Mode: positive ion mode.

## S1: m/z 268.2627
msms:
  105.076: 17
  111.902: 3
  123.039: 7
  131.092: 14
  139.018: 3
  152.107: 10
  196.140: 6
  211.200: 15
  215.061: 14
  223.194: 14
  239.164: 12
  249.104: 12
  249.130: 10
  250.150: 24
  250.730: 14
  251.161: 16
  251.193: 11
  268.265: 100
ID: Ion formula probably C17H34NO+. This scan alone may not settle the call. Eluted at 315 s.

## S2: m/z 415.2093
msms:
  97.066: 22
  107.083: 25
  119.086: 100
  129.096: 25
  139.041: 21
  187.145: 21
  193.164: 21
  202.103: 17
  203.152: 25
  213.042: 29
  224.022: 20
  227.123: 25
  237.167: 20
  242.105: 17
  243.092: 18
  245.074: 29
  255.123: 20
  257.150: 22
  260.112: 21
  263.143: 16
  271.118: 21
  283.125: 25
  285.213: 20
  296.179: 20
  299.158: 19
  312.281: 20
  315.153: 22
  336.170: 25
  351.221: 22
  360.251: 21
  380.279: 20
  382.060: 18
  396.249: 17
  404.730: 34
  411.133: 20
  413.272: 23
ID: Ion formula probably C24H31O6+. This scan alone may not settle the call. Much of the strong signal is not assigned to this ion. Eluted at 318 s.

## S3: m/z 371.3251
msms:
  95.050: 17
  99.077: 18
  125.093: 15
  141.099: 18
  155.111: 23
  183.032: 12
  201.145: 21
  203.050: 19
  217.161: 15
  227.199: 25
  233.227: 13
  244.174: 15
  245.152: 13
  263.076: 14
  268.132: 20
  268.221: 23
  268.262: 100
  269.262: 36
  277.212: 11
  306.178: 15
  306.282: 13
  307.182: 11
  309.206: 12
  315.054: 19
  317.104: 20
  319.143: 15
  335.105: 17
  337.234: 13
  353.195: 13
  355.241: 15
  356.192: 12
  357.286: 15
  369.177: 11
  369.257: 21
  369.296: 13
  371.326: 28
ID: Ion formula C21H43N2O3+; adduct and structure open. This scan alone may not settle the call. Much of the strong signal is not assigned to this ion. Eluted at 321 s.

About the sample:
Source given for the study: Homo sapiens
Mass spectrometer: maXis
Material: shirt swab
Method: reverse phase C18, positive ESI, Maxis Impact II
Time: Week 11
Project: Lululemon clothes study
Tags: clothes, beauty
